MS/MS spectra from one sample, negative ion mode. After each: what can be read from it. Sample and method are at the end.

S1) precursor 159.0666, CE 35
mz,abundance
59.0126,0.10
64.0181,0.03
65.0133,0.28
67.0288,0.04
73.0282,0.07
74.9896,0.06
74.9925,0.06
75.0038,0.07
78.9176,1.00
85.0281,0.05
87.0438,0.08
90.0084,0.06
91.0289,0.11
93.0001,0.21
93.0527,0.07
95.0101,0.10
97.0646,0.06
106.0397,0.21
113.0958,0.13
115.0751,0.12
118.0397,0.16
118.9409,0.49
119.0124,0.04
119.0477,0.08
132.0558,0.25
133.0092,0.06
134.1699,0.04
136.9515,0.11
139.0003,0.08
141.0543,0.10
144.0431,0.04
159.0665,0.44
Ion formula probably C8H7N4-. A better scan would help confirm this. The spectrum may be mixed. RT 132 s.

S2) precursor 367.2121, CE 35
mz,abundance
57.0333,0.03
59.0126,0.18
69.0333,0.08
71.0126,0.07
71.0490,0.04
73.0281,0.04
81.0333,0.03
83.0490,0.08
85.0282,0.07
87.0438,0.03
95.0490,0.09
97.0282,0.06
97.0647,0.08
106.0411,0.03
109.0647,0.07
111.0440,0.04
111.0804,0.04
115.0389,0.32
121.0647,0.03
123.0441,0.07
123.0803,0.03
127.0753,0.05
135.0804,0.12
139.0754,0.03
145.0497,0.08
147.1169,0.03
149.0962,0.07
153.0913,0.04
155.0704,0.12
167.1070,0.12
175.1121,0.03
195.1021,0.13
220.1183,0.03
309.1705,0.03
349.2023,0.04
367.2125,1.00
Ion formula probably C20H31O6-. A better scan would help confirm this. RT 130 s.

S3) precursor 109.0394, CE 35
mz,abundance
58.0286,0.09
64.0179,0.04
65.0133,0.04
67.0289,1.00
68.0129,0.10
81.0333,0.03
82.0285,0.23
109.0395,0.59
Losses from the precursor: HCN to 82.0285, C2H2O to 67.0289. No confident formula. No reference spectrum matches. RT 117 s.

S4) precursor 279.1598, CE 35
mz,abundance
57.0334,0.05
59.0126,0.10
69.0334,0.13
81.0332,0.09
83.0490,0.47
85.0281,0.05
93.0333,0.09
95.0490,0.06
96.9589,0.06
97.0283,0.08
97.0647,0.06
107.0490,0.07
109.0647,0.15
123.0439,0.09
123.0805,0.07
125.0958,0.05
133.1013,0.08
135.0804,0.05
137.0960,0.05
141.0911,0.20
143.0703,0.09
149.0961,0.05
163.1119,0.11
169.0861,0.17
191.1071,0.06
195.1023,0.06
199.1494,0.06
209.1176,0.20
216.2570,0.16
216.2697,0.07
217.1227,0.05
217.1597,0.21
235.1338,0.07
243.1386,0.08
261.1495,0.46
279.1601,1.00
Composition C16H23O4-; not identified further. RT 127 s.

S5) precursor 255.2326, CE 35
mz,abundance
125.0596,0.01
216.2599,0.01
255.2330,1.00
Ion formula probably C16H31O2-. A better scan would help confirm this. RT 139 s.

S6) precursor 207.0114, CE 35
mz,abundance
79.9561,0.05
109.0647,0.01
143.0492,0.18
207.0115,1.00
Composition C10H7O3S-; not identified further. A better scan would help confirm this. RT 126 s.

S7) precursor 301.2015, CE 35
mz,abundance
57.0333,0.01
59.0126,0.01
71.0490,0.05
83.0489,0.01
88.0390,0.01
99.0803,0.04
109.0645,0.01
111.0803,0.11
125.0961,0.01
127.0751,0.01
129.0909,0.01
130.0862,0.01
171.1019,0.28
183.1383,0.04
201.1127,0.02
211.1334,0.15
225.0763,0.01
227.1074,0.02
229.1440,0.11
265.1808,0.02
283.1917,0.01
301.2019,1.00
Composition C16H29O5-; not identified further. RT 128 s.

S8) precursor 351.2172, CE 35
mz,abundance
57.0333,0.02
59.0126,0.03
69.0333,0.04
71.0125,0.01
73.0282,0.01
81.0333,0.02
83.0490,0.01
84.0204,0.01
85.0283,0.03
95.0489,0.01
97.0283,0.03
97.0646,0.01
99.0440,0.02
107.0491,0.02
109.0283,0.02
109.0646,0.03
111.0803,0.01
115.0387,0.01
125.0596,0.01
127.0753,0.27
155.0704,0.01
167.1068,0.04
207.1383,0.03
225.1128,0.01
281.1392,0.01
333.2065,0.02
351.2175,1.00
Likely formula C20H32O5 ([M-H]-, ion C20H31O5-). RT 123 s.

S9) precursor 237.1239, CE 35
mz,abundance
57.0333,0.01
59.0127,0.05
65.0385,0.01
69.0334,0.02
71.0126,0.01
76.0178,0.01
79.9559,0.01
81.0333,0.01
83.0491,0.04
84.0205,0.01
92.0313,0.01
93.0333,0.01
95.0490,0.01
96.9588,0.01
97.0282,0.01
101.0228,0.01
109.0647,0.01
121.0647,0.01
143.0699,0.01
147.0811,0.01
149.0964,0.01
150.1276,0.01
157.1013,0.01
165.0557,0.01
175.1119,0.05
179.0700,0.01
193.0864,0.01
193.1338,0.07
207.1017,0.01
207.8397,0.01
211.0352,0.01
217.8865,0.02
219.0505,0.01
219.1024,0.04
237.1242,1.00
Composition C12H17N2O3-; not identified further. A better scan would help confirm this. RT 135 s.

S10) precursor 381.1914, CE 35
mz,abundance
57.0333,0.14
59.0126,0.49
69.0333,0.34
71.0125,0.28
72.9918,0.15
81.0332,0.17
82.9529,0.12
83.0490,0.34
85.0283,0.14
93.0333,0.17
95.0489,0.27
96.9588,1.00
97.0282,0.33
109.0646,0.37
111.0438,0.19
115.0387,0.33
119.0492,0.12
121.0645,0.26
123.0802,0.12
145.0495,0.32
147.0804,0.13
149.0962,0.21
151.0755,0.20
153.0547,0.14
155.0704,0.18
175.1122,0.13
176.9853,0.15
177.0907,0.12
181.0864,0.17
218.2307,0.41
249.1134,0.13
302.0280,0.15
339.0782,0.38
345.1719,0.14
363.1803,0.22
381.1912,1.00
Composition C20H29O7-; not identified further. A better scan would help confirm this. RT 136 s.

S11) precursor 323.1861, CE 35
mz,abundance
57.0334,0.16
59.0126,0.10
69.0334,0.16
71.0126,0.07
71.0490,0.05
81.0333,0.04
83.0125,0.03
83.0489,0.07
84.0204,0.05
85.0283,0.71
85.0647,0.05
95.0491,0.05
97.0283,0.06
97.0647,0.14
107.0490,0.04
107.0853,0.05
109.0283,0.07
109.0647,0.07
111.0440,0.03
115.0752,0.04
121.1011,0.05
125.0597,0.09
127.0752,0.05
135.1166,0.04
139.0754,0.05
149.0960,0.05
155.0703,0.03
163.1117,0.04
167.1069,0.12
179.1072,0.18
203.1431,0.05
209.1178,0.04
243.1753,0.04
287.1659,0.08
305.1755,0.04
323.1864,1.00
Ion formula probably C18H27O5-. This ion alone may not settle the call. RT 126 s.

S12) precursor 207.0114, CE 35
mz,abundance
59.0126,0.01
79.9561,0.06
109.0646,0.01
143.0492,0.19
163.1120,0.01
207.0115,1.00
Composition C10H7O3S-; not identified further. A better scan would help confirm this. RT 138 s.

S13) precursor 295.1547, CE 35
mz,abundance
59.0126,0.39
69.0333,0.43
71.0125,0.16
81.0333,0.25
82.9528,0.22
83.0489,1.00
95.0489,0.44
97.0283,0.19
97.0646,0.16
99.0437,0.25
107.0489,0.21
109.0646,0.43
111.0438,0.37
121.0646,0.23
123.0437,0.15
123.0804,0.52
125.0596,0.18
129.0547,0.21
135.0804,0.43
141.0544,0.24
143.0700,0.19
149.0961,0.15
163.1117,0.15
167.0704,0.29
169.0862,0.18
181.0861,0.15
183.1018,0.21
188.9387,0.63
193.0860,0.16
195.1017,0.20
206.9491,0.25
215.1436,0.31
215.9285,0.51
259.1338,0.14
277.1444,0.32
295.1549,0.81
Ion formula probably C16H23O5-. This ion alone may not settle the call. RT 126 s.

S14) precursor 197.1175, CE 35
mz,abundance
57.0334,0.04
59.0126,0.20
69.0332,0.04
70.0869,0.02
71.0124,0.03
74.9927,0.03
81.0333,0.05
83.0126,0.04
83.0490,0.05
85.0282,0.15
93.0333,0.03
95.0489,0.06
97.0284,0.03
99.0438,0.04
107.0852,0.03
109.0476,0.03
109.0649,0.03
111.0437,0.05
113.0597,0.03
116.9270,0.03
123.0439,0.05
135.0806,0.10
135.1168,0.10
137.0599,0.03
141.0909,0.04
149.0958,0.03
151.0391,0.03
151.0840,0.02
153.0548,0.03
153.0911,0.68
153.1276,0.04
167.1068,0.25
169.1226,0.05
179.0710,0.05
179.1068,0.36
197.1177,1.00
Ion formula probably C11H17O3-. Possibly formed in the source. RT 134 s.

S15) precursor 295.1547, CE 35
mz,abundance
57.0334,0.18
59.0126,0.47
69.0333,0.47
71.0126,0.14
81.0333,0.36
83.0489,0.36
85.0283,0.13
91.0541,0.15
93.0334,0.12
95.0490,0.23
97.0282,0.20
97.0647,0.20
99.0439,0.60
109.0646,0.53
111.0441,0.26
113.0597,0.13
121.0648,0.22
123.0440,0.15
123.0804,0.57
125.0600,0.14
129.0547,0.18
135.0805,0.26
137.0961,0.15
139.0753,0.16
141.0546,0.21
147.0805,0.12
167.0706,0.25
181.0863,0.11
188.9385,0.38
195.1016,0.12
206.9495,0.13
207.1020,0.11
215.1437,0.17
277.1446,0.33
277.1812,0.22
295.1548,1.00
Losses from the precursor: H2O to 277.1446. No confident formula. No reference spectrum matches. RT 114 s.

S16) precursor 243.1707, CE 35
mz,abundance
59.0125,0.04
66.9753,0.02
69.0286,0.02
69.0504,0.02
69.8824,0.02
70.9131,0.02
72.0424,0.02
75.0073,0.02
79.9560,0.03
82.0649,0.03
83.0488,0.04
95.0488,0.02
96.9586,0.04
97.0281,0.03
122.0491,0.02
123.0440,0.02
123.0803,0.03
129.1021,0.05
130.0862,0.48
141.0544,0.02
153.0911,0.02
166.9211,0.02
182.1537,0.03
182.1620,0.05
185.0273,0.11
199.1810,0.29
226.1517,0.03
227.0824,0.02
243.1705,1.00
Ion formula probably C12H23N2O3-. This spectrum alone may not be enough to confirm it. RT 128 s.

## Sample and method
MS platform: Q Exactive
Time: 96 hours
Material: marine particulate matter on filter
Method: HILIC negative mode DDA
Treatment: 13C7,15N-labelled homarine
Dose: 90 nM
Latitude and longitude as deposited: 48.15 N, 123.01 W
Setting: Puget Sound seawater, 8 m depth, summer
Study: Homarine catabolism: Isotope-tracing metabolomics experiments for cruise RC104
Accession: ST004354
